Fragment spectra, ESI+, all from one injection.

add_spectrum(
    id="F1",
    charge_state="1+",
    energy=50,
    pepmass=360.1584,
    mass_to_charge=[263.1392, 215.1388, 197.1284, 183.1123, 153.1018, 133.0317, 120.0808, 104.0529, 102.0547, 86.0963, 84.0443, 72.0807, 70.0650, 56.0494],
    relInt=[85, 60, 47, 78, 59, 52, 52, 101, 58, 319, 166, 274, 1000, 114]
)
Likely formula C15H25N3O5S ([M+H]+, ion C15H26N3O5S+). Confidence 0.71. The spectrum may be mixed. Observed at 1.9 min.
Peak assignments: 56.0494 C3H6N+ | 70.0650 C4H8N+ | 72.0807 C4H10N+ | 84.0443 C4H6NO+ | 86.0963 C5H12N+ | 102.0547 C4H8NO2+ | 104.0529 C4H10NS+ | 120.0808 C8H10N+ | 133.0317 C5H9O2S+ | 153.1018 C8H13N2O+ | 183.1123 C9H15N2O2+ | 197.1284 C10H17N2O2+ | 215.1388 C10H19N2O3+ | 263.1392 C14H19N2O3+ loss of CH7NO2S

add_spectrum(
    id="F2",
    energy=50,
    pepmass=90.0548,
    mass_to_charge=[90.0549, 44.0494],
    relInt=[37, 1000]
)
Tentatively Alanine, CC(N)C(=O)O (C3H7NO2, [M+H]+). Confidence 0.51. Observed at 1.9 min.
Chance of each structure for C3H7NO2 [M+H]+: Alanine, CC(N)C(=O)O, p=0.51 | Sarcosine, CNCC(=O)O, p=0.13 | none of these, p=0.36
Peak assignments: 44.0494 C2H6N+ loss of CH2O2 | 90.0549 C3H8NO2+ (precursor)

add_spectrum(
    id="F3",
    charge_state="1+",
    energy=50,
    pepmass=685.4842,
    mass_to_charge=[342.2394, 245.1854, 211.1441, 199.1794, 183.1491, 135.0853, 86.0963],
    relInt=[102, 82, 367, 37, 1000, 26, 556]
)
Small ions: 86.0963 C5H12N+. Formula candidates: C33H69N2O12+, score 0.26. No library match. Observed at 1.9 min.

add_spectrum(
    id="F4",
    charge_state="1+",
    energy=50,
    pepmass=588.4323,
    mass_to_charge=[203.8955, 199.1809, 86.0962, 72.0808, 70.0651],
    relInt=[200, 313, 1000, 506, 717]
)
Small ions: 86.0962 C5H12N+, 72.0808 C4H10N+, 70.0651 C4H8N+. Formula: undetermined. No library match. Observed at 1.9 min.

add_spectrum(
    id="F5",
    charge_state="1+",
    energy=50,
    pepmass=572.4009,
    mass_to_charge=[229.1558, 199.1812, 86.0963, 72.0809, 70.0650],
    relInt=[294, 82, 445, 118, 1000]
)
Ion formula probably C28H54N5O7+. The call may need more than this one scan. Confidence 0.83. Observed at 1.9 min.
Peak assignments: 70.0650 C4H8N+ | 72.0809 C4H10N+ | 86.0963 C5H12N+ | 199.1812 C11H23N2O+

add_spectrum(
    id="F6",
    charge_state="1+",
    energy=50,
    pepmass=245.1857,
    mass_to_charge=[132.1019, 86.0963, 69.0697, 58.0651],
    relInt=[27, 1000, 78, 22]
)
[M+H]+ of C12H24N2O3; a weak lead is H-Leu-Ile-OH, CCC(C)C(NC(=O)C(N)CC(C)C)C(=O)O or something close to it. Likely class: Carboxylic acids and derivatives. Confidence 0.52. Observed at 1.9 min.
Chance of each structure for C12H24N2O3 [M+H]+: Isoleucylisoleucine, CCC(C)C(N)C(=O)NC(C(=O)O)C(C)CC, p=0.06 | Leucylleucine, CC(C)CC(N)C(=O)NC(CC(C)C)C(=O)O, p=0.05 | H-Leu-Ile-OH, CCC(C)C(NC(=O)C(N)CC(C)C)C(=O)O, p=0.05 | H-Ile-Leu-OH, CCC(C)C(N)C(=O)NC(CC(C)C)C(=O)O, p=0.04 | none of these, p=0.80
Peak assignments: 69.0697 C5H9+ | 86.0963 C5H12N+

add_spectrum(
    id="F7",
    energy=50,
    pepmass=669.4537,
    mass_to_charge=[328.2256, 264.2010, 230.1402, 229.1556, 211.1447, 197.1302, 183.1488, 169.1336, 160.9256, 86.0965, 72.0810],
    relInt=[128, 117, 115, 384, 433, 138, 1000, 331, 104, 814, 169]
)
Ion formula probably C33H61N6O8+. Confidence 0.72. Observed at 2.0 min.
Peak assignments: 72.0810 C4H10N+ | 86.0965 C5H12N+ | 169.1336 C9H17N2O+ | 183.1488 C10H19N2O+ | 211.1447 C11H19N2O2+ | 230.1402 C12H16N5+ | 328.2256 C19H28N4O+•

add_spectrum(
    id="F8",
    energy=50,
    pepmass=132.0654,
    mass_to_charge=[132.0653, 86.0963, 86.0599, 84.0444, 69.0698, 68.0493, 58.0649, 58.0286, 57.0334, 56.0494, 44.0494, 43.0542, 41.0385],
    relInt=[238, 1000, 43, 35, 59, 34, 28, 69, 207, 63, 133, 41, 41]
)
Ion formula C5H10NO3+; adduct and structure open. Much of the strong signal is not assigned to this ion. The spectrum may be mixed. Observed at 2.0 min.

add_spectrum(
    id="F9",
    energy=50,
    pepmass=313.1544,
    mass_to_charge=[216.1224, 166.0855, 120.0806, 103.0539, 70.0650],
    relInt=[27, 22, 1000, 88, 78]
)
[M+H]+ of C18H20N2O3; probably Phe-Phe, NC(Cc1ccccc1)C(=O)NC(Cc1ccccc1)C(=O)O or a near isomer. Likely class: Carboxylic acids and derivatives. Confidence 0.82. Observed at 2.0 min.
Chance of each structure for C18H20N2O3 [M+H]+: Phe-Phe, NC(Cc1ccccc1)C(=O)NC(Cc1ccccc1)C(=O)O, p=0.82 | none of these, p=0.18
Peak assignments: 70.0650 C4H8N+ | 103.0539 C8H7+ | 120.0806 C8H10N+

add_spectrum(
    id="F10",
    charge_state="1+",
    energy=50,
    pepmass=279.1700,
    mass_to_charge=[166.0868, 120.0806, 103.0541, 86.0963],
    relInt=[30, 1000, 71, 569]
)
[M+H]+ of C15H22N2O3; a weak lead is H-Phe-Leu-OH, CC(C)CC(NC(=O)C(N)Cc1ccccc1)C(=O)O or something close to it. Confidence 0.54. Observed at 2.0 min.
Peak assignments: 86.0963 C5H12N+ | 103.0541 C8H7+ | 120.0806 C8H10N+

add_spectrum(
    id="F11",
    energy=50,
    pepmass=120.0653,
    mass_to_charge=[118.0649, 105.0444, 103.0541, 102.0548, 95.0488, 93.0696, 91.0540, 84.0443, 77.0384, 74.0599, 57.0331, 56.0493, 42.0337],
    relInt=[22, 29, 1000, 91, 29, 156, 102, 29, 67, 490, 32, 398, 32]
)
Ion formula C4H10NO3+; adduct and structure open. Observed at 2.0 min.

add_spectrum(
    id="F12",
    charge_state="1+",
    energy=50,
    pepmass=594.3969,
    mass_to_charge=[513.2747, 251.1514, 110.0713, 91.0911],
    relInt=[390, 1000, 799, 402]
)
Ion formula probably C29H52N7O6+. A better scan would help confirm this. Confidence 0.71. Observed at 2.0 min.
Peak assignments: 110.0713 C5H8N3+ | 251.1514 C14H21NO3+•

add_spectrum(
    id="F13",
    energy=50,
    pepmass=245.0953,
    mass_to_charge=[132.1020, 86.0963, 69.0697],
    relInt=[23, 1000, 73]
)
Likely formula C10H16N2O3S ([M+H]+, ion C10H17N2O3S+). Confidence 0.76. The spectrum may be mixed. Observed at 2.0 min.
Chance of each structure for C10H16N2O3S [M+H]+: Cyclo(L-Pro-OMet), C[S+]([O-])CCC1NC(=O)C2CCCN2C1=O, p=0.15 | none of these, p=0.85
Peak assignments: 69.0697 C5H9+ | 86.0963 C5H12N+

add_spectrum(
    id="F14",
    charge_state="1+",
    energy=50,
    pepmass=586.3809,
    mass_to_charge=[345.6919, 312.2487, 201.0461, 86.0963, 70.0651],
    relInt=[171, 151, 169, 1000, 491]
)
Small ions: 86.0963 C5H12N+, 70.0651 C4H8N+. Formula: undetermined. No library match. Observed at 2.0 min.

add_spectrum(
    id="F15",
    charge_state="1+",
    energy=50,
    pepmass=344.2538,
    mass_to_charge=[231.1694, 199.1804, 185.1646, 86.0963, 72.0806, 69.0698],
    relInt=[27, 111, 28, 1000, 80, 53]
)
[M+H]+ of C17H33N3O4; a weak lead is Leu-Ile-Val, CCC(C)C(NC(=O)C(N)CC(C)C)C(=O)NC(C(=O)O)C(C)C or something close to it. Confidence 0.52. Observed at 2.0 min.
Chance of each structure for C17H33N3O4 [M+H]+: Ile-Ile-Val, CCC(C)C(N)C(=O)NC(C(=O)NC(C(=O)O)C(C)C)C(C)CC, p=0.18 | Leu-Ile-Val, CCC(C)C(NC(=O)C(N)CC(C)C)C(=O)NC(C(=O)O)C(C)C, p=0.07 | Ile-Leu-Val, CCC(C)C(N)C(=O)NC(CC(C)C)C(=O)NC(C(=O)O)C(C)C, p=0.07 | Leu-Leu-Val, CC(C)CC(N)C(=O)NC(CC(C)C)C(=O)NC(C(=O)O)C(C)C, p=0.05 | none of these, p=0.63
Peak assignments: 69.0698 C5H9+ | 72.0806 C4H10N+ | 86.0963 C5H12N+ | 199.1804 C11H23N2O+

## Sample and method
Organism or sample type: Escherichia coli
Mass spectrometer: Thermo Orbitrap Exploris 240
Sample: strain: clinical isolate; material: culture supernatant; time: 2 h; treatment: untreated growth control; timepoint: 2h
Dataset: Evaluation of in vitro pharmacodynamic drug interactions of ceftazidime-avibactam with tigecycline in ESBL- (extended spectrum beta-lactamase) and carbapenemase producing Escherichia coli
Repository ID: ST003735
